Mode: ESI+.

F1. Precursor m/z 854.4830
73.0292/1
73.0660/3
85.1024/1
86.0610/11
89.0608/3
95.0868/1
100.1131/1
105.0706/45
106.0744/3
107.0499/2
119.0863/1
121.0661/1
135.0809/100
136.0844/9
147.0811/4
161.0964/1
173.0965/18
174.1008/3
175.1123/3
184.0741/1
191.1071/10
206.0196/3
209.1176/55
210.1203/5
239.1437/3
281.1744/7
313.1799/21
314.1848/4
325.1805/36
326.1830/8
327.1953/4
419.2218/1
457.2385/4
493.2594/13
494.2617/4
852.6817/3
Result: Small ions: 135.0809 C9H11O+, 105.0706 C8H9+, 86.0610 C4H8NO+. RT 929 s.

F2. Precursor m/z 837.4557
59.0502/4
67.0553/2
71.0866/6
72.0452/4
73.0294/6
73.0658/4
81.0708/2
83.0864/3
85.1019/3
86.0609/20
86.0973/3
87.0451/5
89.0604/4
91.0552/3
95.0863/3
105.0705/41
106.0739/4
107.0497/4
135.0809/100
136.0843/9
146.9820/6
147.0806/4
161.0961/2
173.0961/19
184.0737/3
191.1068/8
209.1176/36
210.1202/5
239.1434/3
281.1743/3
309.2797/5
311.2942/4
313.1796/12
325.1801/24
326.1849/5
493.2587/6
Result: Small ions: 135.0809 C9H11O+, 105.0705 C8H9+, 86.0609 C4H8NO+, 73.0294 C3H5O2+. RT 930 s.

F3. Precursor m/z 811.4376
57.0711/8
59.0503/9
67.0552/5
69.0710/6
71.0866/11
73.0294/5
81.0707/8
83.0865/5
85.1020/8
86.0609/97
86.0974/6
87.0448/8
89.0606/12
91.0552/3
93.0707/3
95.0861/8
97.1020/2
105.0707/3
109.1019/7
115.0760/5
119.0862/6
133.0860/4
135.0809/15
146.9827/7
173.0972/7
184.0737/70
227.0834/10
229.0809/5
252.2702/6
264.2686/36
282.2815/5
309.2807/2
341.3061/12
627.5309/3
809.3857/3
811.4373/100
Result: Small ions: 135.0809 C9H11O+, 119.0862 C9H11+, 109.1019 C8H13+, 95.0861 C7H11+, 89.0606 C4H9O2+, 87.0448 C4H7O2+, 86.0974 C5H12N+, 86.0609 C4H8NO+, 85.1020 C6H13+, 81.0707 C6H9+, 73.0294 C3H5O2+, 67.0552 C5H7+. RT 930 s.

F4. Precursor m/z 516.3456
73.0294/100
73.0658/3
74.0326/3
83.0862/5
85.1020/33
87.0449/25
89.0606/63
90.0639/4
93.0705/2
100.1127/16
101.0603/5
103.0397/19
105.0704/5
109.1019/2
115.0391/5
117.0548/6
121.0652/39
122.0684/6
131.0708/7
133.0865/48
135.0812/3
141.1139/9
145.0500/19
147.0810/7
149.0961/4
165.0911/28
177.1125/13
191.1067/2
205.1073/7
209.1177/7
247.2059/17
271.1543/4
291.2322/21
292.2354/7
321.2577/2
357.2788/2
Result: Ranked ion formulas (unconfirmed): C27H51NO6P+ (94% of fragment height). The first would be C27H50NO6P as [M+H]+. If C27H51NO6P+: fragment formulas: 291.2322 C19H31O2+, 247.2059 C17H27O+, 209.1177 C12H17O3+, 165.0911 C10H13O2+, 149.0961 C10H13O+, 147.0810 C10H11O+, 131.0708 C6H11O3+, 121.0652 C8H9O+, 117.0548 C5H9O3+, 115.0391 C5H7O3+, 105.0704 C8H9+, 103.0397 C4H7O3+, 101.0603 C5H9O2+, 100.1127 C6H14N+, 87.0449 C4H7O2+, 85.1020 C6H13+, 83.0862 C6H11+, 73.0294 C3H5O2+. RT 930 s.

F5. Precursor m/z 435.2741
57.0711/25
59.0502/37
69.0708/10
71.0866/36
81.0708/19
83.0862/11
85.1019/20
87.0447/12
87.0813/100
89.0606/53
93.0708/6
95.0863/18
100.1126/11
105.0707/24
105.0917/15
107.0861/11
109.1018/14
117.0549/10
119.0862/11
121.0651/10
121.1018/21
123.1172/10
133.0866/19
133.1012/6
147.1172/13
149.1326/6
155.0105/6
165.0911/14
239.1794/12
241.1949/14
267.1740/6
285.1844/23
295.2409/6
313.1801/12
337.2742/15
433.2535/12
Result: Ion C25H39O6+, likely [M+H]+ of C25H38O6; structure open. Estimated probability 0.78. RT 931 s.
Assigned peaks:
59.0502 = C3H7O+
69.0708 = C5H9+
71.0866 = C5H11+
81.0708 = C6H9+
83.0862 = C6H11+
85.1019 = C6H13+
87.0447 = C4H7O2+
87.0813 = C5H11O+
93.0708 = C7H9+
95.0863 = C7H11+
105.0707 = C8H9+
105.0917 = C5H13O2+
107.0861 = C8H11+
109.1018 = C8H13+
117.0549 = C5H9O3+
119.0862 = C9H11+
121.0651 = C8H9O+
121.1018 = C9H13+
123.1172 = C9H15+
133.1012 = C10H13+
147.1172 = C11H15+
149.1326 = C11H17+
165.0911 = C10H13O2+
239.1794 = C18H23+
241.1949 = C18H25+
285.1844 = C19H25O2+
337.2742 = C21H37O3+ (C4H2O3 lost)

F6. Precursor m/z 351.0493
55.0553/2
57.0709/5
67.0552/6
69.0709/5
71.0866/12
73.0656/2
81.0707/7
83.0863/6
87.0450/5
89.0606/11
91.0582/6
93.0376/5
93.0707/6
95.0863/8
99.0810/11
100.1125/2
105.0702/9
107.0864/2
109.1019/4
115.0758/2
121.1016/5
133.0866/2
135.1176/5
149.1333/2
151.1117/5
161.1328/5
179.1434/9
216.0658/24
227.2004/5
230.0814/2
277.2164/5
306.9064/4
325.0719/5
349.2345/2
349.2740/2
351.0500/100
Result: Tentative composition C19H11O7+. Possibly formed in the source. RT 932 s.

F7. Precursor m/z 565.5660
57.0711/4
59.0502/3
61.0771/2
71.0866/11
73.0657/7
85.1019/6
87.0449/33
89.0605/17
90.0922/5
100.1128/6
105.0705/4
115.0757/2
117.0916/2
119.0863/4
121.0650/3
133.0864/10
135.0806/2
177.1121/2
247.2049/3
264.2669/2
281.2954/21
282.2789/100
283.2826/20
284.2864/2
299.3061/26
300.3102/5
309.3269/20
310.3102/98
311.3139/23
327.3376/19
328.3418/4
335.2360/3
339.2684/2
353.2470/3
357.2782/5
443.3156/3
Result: Likely N-[2-(hexadecanoylamino)ethyl]octadecanamide, CCCCCCCCCCCCCCCCCC(=O)NCCNC(=O)CCCCCCCCCCCCCCC or a close isomer (C36H72N2O2, [M+H]+). Estimated probability 0.71. RT 932 s.
Assigned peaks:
71.0866 = C5H11+
73.0657 = C4H9O+
85.1019 = C6H13+
87.0449 = C4H7O2+
90.0922 = C4H12NO+
100.1128 = C6H14N+
105.0705 = C8H9+
281.2954 = C18H37N2+
282.2789 = C18H36NO+
299.3061 = C18H39N2O+
309.3269 = C20H41N2+
310.3102 = C20H40NO+
327.3376 = C20H43N2O+
Candidates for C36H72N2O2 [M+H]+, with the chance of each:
N-[2-(hexadecanoylamino)ethyl]octadecanamide, CCCCCCCCCCCCCCCCCC(=O)NCCNC(=O)CCCCCCCCCCCCCCC: 0.71
other: 0.29

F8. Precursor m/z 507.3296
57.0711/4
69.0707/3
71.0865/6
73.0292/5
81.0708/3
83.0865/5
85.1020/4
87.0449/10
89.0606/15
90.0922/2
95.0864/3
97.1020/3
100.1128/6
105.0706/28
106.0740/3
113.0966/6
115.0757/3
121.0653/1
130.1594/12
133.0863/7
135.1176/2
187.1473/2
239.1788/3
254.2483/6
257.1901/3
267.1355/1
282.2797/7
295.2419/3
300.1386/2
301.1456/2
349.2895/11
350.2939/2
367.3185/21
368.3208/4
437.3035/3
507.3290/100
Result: [M+Na]+ of C27H48O7; a weak lead is CCCCCCCCCc1ccc(OCCOCCOCCOCCOCCOCCO)cc1 or something close to it. This ion alone may not settle the call. Estimated probability 0.50. RT 932 s.
Assigned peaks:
69.0707 = C5H9+
71.0865 = C5H11+
73.0292 = C3H5O2+
81.0708 = C6H9+
83.0865 = C6H11+
85.1020 = C6H13+
87.0449 = C4H7O2+
95.0864 = C7H11+
97.1020 = C7H13+
105.0706 = C8H9+
113.0966 = C7H13O+
115.0757 = C6H11O2+
121.0653 = C8H9O+
135.1176 = C10H15+
257.1901 = C18H25O+
349.2895 = C26H37+
367.3185 = C21H44NaO3+
507.3290 = precursor

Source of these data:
Organism: Fusarium fujikuroi
Acquired on: Q Exactive
Study design: Fusarium fujikuroi was grown in high- or low-nitrogen ICI medium, with or without conditioned medium from Ralstonia solanacearum GMI1000 or its ralsolamycin-deficient ΔrmyA mutant. The study asks how the bacterial lipopeptide ralsolamycin changes fungal secondary metabolite production.
Treatment: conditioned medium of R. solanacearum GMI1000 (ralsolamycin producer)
Material: culture extract
Medium: low-nitrogen ICI medium (6 mM NH4NO3)
Title: Fusarium
